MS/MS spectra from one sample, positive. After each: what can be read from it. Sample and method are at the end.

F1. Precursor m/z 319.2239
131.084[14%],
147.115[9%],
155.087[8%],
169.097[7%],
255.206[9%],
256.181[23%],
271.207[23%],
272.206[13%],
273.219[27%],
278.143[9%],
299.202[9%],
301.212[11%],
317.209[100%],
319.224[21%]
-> Ion formula probably C20H31O3+. RT = 301 s

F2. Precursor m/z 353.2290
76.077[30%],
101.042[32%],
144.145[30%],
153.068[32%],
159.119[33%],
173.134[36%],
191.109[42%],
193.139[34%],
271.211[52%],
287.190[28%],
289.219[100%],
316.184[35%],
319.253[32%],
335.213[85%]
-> Ion formula probably C20H33O5+. A better scan would help confirm this. Much of the strong signal is not assigned to this ion. RT = 296 s

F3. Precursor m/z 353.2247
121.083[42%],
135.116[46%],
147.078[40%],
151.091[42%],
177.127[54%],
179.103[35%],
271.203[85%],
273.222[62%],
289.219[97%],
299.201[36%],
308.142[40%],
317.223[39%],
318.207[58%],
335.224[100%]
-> Ion formula probably C20H31O5+. What was isolated is the M+2 isotope of that ion. RT = 283 s

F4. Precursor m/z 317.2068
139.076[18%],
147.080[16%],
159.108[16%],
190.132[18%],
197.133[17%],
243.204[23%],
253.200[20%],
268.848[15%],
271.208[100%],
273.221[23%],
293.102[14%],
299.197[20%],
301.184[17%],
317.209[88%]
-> Ion formula C20H29O3+; adduct and structure open. A better scan would help confirm this. RT = 277 s

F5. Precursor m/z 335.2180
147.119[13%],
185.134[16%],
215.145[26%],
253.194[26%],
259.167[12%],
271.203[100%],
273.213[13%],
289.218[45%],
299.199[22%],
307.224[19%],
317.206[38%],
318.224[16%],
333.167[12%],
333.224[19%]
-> Ion formula probably C20H31O4+. Estimated probability 0.53. RT = 294 s.
Assigned peaks: m/z 307.224 C19H31O3+ (CO lost); m/z 299.199 C20H27O2+ (2 H2O lost); m/z 289.218 C19H29O2+ (CH2O2 lost); m/z 271.203 C19H27O+ (CH2O2 + H2O lost); m/z 259.167 C17H23O2+ (C3H8O2 lost); m/z 253.194 C19H25+ (CH6O4 lost); m/z 215.145 C15H19O+

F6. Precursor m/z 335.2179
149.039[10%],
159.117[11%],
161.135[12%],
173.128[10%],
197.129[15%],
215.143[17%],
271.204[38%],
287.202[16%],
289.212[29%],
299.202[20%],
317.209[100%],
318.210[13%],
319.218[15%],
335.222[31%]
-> Likely formula C20H30O4 ([M+H]+, ion C20H31O4+). A better scan would help confirm this. Estimated probability 0.77. RT = 301 s.
Assigned peaks: m/z 335.222 C20H31O4+ (precursor); m/z 317.209 C20H29O3+ (H2O lost); m/z 299.202 C20H27O2+ (2 H2O lost); m/z 287.202 C19H27O2+ (CH4O2 lost); m/z 271.204 C19H27O+ (CH2O2 + H2O lost); m/z 215.143 C15H19O+; m/z 159.117 C12H15+

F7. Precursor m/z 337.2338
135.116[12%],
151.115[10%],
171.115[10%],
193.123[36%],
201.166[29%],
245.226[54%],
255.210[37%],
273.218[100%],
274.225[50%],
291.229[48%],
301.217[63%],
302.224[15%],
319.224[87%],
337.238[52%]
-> Ion formula probably C20H33O4+. Estimated probability 0.80. RT = 289 s.
Assigned peaks: m/z 337.238 C20H33O4+ (precursor); m/z 319.224 C20H31O3+ (H2O lost); m/z 301.217 C20H29O2+ (2 H2O lost); m/z 291.229 C19H31O2+ (CH2O2 lost); m/z 273.218 C19H29O+ (CH2O2 + H2O lost); m/z 255.210 C19H27+ (CH6O4 lost); m/z 245.226 C18H29+ (C2H4O4 lost); m/z 193.123 C12H17O2+; m/z 171.115 C13H15+; m/z 135.116 C10H15+

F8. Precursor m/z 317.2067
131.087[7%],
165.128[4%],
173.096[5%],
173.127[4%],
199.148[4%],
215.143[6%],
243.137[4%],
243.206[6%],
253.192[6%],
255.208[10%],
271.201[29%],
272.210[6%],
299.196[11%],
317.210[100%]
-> Tentative formulas, best first: C15H29N2O5+ (score 0.72, explains 79%); C18H30NaO3+ (score 0.13, explains 84%). Top candidate: [M+H]+ of C15H28N2O5. Under C15H29N2O5+: fragment formulas: 299.196 C15H27N2O4+, 271.201 C14H27N2O3+, 255.208 C14H27N2O2+, 253.192 C14H25N2O2+, 243.206 C13H27N2O2+, 173.127 C8H17N2O2+, 173.096 C12H13O+, 165.128 C11H17O+, 131.087 C10H11+. Precursor loses H2O to 299.196, CH2O2 to 271.201, CH2O2 + H2O to 253.192, C2H2O3 to 243.206. RT = 302 s

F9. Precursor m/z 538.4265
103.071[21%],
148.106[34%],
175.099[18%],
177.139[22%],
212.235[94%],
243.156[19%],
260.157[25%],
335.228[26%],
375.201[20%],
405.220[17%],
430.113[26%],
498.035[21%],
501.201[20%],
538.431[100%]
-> Ion formula probably C28H60NO8+. A better scan would help confirm this. Much of the strong signal is not assigned to this ion. RT = 300 s

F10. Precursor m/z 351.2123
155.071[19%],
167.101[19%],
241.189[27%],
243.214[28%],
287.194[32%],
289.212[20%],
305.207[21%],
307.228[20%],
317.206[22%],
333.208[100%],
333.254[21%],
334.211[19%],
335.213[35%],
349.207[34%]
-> Ion formula probably C20H31O5+. A better scan would help confirm this. Much of the strong signal is not assigned to this ion. RT = 281 s

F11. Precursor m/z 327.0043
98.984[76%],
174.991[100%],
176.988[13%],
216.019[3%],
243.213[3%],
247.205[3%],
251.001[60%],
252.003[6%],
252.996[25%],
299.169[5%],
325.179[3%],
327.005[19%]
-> Ion formula probably C9H19Cl3O4P+. A better scan would help confirm this. Estimated probability 0.76. RT = 299 s.
Candidates for C9H18Cl3O4P [M+H]+, with the chance of each: Tris(2-chloropropyl) phosphate, CC(Cl)COP(=O)(OCC(C)Cl)OCC(C)Cl, p=0.28; Tris(1-chloro-2-propyl)phosphate, CC(CCl)OP(=O)(OC(C)CCl)OC(C)CCl, p=0.12; bis(1-chloropropan-2-yl) 2-chloropropyl phosphate, CC(Cl)COP(=O)(OC(C)CCl)OC(C)CCl, p=0.04; 1-chloropropan-2-yl bis(2-chloropropyl) phosphate, CC(Cl)COP(=O)(OCC(C)Cl)OC(C)CCl, p=0.03; Tris(3-chloropropyl) phosphate, O=P(OCCCCl)(OCCCCl)OCCCCl, p=0.03; none of these, p=0.50

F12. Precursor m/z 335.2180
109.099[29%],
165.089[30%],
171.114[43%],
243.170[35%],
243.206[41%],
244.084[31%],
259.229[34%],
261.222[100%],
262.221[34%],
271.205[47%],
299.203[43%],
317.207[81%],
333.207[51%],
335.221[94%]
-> Ion formula C20H31O4+; adduct and structure open. A better scan would help confirm this. Much of the strong signal is not assigned to this ion. RT = 277 s

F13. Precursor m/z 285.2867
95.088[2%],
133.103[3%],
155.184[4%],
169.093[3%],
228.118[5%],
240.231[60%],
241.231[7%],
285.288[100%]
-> Likely formula C17H36N2O ([M+H]+, ion C17H37N2O+). A better scan would help confirm this. Estimated probability 0.85. RT = 281 s.
Assigned peaks: m/z 285.288 C17H37N2O+ (precursor); m/z 240.231 C15H30NO+ (C2H7N lost)
Candidates for C17H36N2O [M+H]+, with the chance of each: N-[3-(Dimethylamino)propyl]dodecanamide, CCCCCCCCCCCC(=O)NCCCN(C)C, p=0.11; N-[2-(dimethylamino)ethyl]tridecanamide, CCCCCCCCCCCCC(=O)NCCN(C)C, p=0.03; none of these, p=0.86

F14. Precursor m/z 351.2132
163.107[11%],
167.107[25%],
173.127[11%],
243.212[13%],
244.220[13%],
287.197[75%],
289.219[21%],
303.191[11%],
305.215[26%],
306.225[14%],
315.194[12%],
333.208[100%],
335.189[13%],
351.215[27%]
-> Ion formula C20H31O5+; adduct and structure open. A better scan would help confirm this. Estimated probability 0.95. RT = 279 s.
Assigned peaks: m/z 351.215 C20H31O5+ (precursor); m/z 333.208 C20H29O4+ (H2O lost); m/z 315.194 C20H27O3+ (2 H2O lost); m/z 289.219 C19H29O2+ (CH2O3 lost); m/z 243.212 C18H27+; m/z 167.107 C10H15O2+

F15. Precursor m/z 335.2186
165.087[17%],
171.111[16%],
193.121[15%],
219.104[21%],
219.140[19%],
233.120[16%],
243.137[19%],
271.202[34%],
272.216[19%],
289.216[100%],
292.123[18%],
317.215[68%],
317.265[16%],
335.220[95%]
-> Ion formula C20H31O4+; adduct and structure open. A better scan would help confirm this. RT = 284 s

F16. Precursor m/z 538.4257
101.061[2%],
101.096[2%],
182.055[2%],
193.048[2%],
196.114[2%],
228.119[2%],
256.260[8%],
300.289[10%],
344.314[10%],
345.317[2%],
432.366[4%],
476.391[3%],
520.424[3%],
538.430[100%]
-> Ion formula probably C28H60NO8+. A better scan would help confirm this. RT = 293 s

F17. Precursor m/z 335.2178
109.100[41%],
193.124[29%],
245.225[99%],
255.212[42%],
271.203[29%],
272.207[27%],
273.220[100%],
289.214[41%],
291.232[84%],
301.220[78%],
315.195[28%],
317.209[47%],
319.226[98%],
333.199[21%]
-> Likely formula C20H30O4 ([M+H]+, ion C20H31O4+). A better scan would help confirm this. Estimated probability 0.71. RT = 289 s.
Assigned peaks: m/z 317.209 C20H29O3+ (H2O lost); m/z 291.232 C19H31O2+ (CO2 lost); m/z 289.214 C19H29O2+ (CH2O2 lost); m/z 273.220 C19H29O+ (CH2O3 lost); m/z 271.203 C19H27O+ (CH2O2 + H2O lost); m/z 255.212 C19H27+ (CH4O4 lost); m/z 245.225 C18H29+ (C2H2O4 lost); m/z 193.124 C12H17O2+; m/z 109.100 C8H13+

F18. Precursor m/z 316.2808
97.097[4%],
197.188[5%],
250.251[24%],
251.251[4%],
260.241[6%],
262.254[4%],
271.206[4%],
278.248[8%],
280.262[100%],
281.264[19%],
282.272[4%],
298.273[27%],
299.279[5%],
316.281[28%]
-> Ion formula probably C18H38NO3+. Estimated probability 0.79. RT = 292 s.
Assigned peaks: m/z 316.281 C18H38NO3+ (precursor); m/z 298.273 C18H36NO2+ (H2O lost); m/z 280.262 C18H34NO+ (2 H2O lost); m/z 262.254 C18H32N+ (3 H2O lost); m/z 250.251 C17H32N+ (CH6O3 lost); m/z 197.188 C13H25O+

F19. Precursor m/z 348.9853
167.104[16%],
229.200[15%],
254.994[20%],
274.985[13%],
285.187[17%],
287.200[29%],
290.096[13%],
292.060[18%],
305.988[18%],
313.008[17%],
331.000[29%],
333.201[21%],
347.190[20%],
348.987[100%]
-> Ion formula probably C9H18Cl3NaO4P+. This ion alone may not settle the call. Much of the strong signal is not assigned to this ion. RT = 301 s

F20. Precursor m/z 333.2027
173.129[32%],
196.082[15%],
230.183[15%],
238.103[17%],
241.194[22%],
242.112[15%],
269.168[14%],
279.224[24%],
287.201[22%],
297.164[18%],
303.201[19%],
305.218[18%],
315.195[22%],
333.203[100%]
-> Ion formula probably C20H29O4+. A better scan would help confirm this. Much of the strong signal is not assigned to this ion. RT = 278 s

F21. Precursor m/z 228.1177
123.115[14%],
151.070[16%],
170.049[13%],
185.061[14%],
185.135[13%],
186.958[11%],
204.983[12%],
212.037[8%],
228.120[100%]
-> Ion formula probably C9H19NNaO4+. This ion alone may not settle the call. RT = 290 s

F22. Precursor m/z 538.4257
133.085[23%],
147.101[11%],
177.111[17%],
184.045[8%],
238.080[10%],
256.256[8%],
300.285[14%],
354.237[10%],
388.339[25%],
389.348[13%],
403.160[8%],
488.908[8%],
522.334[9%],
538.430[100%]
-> Ion formula probably C28H60NO8+. A better scan would help confirm this. RT = 296 s

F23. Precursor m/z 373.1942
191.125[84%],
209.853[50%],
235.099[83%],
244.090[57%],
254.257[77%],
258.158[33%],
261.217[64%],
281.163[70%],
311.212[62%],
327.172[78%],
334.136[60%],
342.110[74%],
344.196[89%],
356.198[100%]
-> Ion formula C20H30NaO5+; adduct and structure open. This ion alone may not settle the call. RT = 279 s

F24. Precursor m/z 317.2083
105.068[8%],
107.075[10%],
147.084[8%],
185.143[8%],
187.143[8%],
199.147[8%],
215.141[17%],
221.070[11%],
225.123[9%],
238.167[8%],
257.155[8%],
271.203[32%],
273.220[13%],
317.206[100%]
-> Precursor loses CO2 to 273.220, CH2O2 to 271.203. RT = 278 s

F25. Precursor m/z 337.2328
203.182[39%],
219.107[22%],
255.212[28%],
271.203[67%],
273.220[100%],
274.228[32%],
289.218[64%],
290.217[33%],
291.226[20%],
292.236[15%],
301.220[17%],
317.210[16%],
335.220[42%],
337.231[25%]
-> Ion formula C20H33O4+; adduct and structure open. A better scan would help confirm this. Estimated probability 0.91. RT = 281 s.
Assigned peaks: m/z 289.218 C19H29O2+ (CH4O2 lost); m/z 273.220 C19H29O+ (CH2O2 + H2O lost); m/z 271.203 C19H27O+ (CH6O3 lost); m/z 255.212 C19H27+ (CH6O4 lost)

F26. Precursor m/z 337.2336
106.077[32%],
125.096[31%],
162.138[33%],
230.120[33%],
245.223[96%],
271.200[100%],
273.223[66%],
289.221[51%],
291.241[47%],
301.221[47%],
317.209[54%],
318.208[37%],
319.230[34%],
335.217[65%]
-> Ion formula C20H33O4+; adduct and structure open. A better scan would help confirm this. Much of the strong signal is not assigned to this ion. RT = 291 s

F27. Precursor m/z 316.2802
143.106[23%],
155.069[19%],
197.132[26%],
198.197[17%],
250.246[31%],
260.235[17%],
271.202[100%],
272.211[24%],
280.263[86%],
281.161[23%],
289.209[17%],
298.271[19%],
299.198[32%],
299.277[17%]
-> Precursor loses H2O to 298.271. RT = 294 s

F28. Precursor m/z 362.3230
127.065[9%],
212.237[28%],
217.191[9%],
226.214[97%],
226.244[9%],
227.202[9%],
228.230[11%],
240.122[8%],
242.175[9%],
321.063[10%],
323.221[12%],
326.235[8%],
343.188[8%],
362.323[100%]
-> Ion formula probably C20H44NO4+. A better scan would help confirm this. RT = 295 s

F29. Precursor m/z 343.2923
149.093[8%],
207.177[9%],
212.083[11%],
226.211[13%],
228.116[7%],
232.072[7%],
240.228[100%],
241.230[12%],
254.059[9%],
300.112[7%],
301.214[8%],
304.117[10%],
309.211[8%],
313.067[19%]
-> Ion formula C19H39N2O3+; adduct and structure open. A better scan would help confirm this. Much of the strong signal is not assigned to this ion. RT = 283 s

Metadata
Organism: Homo sapiens
Mass spectrometer: maXis
Preparation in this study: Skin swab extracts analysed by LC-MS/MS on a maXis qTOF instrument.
Material: skin swab extract
Study: skin swabs
